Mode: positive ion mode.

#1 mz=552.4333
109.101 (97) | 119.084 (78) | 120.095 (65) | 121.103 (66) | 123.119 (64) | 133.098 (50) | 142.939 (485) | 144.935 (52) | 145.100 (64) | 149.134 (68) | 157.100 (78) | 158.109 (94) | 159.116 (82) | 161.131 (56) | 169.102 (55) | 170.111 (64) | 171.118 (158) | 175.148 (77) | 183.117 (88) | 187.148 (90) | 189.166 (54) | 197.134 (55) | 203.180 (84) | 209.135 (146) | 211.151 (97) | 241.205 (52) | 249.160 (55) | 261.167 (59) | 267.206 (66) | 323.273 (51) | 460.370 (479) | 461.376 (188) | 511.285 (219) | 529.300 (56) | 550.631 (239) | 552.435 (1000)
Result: Small ions: 159.116 C12H15+, 157.100 C12H13+, 109.101 C8H13+. No formula scored well. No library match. It comes off at 9.7 min.

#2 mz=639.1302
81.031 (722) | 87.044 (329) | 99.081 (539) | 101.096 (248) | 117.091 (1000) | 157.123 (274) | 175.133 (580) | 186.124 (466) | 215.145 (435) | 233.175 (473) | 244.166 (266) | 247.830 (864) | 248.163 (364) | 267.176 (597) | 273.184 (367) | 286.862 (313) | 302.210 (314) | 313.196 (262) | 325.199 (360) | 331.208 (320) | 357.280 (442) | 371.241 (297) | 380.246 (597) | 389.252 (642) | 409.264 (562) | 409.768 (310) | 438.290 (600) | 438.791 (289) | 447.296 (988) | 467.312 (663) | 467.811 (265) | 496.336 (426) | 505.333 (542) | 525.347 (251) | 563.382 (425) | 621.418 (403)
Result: Small ions: 101.096 C6H13O+, 99.081 C6H11O+, 87.044 C4H7O2+. No formula scored well. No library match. It comes off at 9.8 min.

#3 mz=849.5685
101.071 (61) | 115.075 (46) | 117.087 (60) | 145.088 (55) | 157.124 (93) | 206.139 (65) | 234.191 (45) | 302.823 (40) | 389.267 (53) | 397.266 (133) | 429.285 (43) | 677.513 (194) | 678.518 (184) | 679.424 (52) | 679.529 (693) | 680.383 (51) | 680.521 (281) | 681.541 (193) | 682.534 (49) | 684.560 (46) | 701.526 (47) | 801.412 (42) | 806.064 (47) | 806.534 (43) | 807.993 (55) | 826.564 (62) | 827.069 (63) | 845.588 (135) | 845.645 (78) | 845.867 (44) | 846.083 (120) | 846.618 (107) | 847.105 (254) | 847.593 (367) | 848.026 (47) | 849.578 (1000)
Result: Small ions: 115.075 C6H11O2+, 101.071 C4H9N2O+. No formula scored well. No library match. It comes off at 9.8 min.

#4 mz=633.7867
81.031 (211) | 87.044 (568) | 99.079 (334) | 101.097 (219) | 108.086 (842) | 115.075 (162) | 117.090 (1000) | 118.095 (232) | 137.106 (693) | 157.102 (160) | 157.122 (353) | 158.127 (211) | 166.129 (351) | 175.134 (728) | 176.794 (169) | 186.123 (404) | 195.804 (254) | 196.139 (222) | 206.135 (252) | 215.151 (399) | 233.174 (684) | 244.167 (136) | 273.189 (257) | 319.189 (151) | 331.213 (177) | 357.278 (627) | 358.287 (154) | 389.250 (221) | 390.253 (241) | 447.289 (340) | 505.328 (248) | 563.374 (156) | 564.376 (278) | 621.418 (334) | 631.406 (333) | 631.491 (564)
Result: Small ions: 157.122 C9H17O2+, 117.090 C6H13O2+, 115.075 C6H11O2+, 87.044 C4H7O2+. No formula scored well. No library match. It comes off at 9.8 min.

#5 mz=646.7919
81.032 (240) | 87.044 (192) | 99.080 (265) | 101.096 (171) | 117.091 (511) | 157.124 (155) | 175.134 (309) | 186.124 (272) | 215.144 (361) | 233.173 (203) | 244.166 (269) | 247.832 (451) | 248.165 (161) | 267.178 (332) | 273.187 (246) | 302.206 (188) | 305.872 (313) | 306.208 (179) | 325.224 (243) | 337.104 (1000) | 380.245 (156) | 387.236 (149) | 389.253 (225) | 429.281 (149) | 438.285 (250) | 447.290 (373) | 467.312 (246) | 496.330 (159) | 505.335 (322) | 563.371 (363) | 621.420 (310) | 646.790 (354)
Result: Small ions: 117.091 C6H13O2+, 101.096 C6H13O+, 99.080 C6H11O+, 87.044 C4H7O2+. No formula scored well. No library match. It comes off at 9.7 min.

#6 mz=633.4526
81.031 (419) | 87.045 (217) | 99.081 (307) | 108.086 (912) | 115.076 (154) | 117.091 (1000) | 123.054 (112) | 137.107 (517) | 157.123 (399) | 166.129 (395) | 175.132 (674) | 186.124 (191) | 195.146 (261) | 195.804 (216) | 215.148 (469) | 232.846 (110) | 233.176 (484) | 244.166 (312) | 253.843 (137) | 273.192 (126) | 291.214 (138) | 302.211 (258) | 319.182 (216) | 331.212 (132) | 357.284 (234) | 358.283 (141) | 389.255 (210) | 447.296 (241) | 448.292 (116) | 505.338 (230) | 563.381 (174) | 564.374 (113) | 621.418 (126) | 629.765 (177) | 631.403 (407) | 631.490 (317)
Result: Small ions: 137.107 C8H13N2+, 117.091 C6H13O2+, 115.076 C6H11O2+, 99.081 C6H11O+. No formula scored well. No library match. It comes off at 9.7 min.

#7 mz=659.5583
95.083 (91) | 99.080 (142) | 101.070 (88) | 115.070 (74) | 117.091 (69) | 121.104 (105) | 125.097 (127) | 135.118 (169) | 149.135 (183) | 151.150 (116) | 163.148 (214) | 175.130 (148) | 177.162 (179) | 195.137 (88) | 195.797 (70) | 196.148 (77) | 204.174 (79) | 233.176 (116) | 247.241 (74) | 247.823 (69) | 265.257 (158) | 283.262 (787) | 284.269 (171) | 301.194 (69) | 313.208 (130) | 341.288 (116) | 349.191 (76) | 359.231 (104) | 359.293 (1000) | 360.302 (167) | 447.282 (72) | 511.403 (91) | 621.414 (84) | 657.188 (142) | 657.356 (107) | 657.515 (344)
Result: Tentative composition C42H75O5+. This scan alone may not settle the call. It comes off at 9.8 min.

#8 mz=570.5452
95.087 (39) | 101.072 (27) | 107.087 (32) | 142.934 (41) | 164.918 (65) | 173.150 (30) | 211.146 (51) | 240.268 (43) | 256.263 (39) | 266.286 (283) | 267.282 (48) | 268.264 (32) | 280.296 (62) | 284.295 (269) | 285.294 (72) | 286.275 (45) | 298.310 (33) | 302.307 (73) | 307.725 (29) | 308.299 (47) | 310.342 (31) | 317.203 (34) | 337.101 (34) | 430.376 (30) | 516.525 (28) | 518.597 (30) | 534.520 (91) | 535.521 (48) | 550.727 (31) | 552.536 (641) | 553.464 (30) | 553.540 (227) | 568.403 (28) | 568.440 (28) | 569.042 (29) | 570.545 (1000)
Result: The ion is C35H72NO4+. This scan alone may not settle the call. It comes off at 9.7 min.

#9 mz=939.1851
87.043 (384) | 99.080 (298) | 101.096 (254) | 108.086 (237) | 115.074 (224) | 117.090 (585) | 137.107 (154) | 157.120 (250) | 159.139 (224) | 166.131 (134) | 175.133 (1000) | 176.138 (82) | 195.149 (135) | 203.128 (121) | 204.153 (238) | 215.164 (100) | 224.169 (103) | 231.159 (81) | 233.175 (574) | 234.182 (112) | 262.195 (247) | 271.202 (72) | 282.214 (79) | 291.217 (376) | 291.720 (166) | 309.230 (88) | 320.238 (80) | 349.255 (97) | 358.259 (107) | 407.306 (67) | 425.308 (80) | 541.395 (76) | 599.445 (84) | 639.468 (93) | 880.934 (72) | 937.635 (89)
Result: Small ions: 137.107 C8H13N2+, 101.096 C6H13O+, 99.080 C6H11O+, 87.043 C4H7O2+. No formula scored well. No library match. It comes off at 9.8 min.

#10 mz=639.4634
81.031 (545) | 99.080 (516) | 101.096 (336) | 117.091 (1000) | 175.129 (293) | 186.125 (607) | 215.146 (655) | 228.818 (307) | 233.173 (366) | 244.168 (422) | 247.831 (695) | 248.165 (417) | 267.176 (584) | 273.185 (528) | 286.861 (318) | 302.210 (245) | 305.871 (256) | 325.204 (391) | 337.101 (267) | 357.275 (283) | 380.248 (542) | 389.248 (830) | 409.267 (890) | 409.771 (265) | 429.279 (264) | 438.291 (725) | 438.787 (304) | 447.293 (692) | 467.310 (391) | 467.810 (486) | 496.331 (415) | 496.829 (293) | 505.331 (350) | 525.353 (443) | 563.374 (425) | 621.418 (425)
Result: Small ions: 117.091 C6H13O2+, 101.096 C6H13O+, 99.080 C6H11O+. No formula scored well. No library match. It comes off at 9.8 min.

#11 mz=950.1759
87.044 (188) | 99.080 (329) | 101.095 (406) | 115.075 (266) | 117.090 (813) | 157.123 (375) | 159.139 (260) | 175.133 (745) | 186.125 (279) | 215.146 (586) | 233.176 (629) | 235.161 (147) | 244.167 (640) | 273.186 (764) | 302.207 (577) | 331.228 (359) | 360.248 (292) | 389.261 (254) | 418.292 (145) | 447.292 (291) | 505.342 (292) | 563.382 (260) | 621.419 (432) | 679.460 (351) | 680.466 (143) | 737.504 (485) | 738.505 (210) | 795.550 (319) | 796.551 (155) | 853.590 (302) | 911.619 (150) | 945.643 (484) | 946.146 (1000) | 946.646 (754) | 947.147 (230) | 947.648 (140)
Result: Small ions: 115.075 C6H11O2+, 99.080 C6H11O+, 87.044 C4H7O2+. No formula scored well. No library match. It comes off at 9.7 min.

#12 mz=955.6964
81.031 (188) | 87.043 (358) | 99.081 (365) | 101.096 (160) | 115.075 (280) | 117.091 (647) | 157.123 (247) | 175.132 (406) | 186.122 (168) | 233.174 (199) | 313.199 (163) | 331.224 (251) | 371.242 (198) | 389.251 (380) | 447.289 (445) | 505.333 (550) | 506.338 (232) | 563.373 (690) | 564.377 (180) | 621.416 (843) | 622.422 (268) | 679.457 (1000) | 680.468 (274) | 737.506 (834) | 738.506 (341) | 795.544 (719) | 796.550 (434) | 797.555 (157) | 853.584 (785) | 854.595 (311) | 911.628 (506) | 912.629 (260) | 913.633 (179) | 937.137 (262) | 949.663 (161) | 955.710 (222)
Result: Small ions: 117.091 C6H13O2+, 115.075 C6H11O2+, 101.096 C6H13O+. No formula scored well. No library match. It comes off at 9.8 min.

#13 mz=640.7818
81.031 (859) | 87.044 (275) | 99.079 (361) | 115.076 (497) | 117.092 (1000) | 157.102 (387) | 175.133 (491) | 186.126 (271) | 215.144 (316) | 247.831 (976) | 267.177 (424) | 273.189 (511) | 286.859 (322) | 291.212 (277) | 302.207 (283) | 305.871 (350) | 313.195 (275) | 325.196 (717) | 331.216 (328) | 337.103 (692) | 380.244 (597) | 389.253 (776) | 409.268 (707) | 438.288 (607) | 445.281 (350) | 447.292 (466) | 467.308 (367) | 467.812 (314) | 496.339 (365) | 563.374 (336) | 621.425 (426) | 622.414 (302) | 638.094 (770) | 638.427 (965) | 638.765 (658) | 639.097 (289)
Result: Small ions: 87.044 C4H7O2+. No formula scored well. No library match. It comes off at 9.7 min.

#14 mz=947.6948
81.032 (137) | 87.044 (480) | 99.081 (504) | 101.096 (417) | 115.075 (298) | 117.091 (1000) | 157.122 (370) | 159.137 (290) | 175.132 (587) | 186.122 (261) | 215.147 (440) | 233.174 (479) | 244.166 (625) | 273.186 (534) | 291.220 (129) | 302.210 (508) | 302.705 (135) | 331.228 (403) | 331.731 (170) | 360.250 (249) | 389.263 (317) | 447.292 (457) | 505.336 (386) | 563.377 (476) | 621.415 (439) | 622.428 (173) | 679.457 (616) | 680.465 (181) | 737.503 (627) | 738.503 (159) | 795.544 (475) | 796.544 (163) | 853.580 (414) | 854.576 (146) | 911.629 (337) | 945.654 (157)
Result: Small ions: 159.137 C9H19O2+, 157.122 C9H17O2+, 117.091 C6H13O2+, 115.075 C6H11O2+, 101.096 C6H13O+, 99.081 C6H11O+, 87.044 C4H7O2+. No formula scored well. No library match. It comes off at 9.8 min.

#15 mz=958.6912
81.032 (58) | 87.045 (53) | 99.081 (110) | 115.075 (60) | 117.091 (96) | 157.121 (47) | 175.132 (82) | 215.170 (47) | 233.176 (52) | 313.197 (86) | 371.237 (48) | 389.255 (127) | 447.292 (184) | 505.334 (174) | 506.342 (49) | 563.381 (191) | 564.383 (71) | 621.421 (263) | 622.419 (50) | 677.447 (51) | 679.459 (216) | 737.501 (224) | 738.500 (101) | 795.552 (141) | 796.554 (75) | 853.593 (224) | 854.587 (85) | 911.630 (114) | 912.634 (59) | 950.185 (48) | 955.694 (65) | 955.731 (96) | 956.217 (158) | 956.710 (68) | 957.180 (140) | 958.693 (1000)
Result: Small ions: 117.091 C6H13O2+, 115.075 C6H11O2+, 99.081 C6H11O+. No formula scored well. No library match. It comes off at 9.7 min.

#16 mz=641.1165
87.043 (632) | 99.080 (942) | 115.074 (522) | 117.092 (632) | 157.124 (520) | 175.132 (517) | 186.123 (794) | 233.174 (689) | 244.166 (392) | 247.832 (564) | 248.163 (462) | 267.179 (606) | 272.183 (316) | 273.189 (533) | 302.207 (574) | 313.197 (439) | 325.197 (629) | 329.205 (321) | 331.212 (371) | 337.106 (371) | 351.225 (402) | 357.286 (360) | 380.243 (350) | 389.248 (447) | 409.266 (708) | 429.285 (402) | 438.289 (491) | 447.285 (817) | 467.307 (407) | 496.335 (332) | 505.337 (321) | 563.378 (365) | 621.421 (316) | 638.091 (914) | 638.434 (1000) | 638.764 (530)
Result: Tentative composition C30H25O16+. This scan alone may not settle the call. Much of the strong signal is not assigned to this ion. It comes off at 9.7 min.

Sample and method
Sample origin: Homo sapiens
Mass spectrometer: maXis
Preparation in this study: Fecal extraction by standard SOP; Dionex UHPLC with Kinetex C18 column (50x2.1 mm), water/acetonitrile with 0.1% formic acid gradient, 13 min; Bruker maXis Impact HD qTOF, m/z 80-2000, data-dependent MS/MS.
Material: feces
Data set: Danone fermentation study
Keywords: fecal, fermentation, fermented foods
